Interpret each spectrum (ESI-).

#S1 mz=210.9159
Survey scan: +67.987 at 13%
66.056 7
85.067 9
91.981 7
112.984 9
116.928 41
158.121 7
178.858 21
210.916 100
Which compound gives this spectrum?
Reads as inorganic or metal-containing ion. A better scan would help confirm this. Observed at 14.9 min. CE 21.5.

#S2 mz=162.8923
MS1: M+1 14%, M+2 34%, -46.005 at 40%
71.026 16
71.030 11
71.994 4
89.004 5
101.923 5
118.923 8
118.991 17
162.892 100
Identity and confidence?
Reads as inorganic or metal-containing ion. A better scan would help confirm this. Observed at 14.9 min. CE 21.5.

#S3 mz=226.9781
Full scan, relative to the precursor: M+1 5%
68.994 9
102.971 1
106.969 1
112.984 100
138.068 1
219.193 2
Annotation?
Reads as inorganic or metal-containing ion. Observed at 14.9 min. CE 21.5.

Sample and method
Organism: Solanum lycopersicum
Mass spectrometer: Thermo Q Exactive Plus Orbitrap
Preparation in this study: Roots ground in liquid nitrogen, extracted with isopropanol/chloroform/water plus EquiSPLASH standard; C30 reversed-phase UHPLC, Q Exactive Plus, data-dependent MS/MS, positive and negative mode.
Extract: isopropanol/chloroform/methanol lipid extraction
Treatment: control (no waterlogging)
Strain: Moneymaker
Material: roots
Method: C30 reversed phase, negative mode
Dataset: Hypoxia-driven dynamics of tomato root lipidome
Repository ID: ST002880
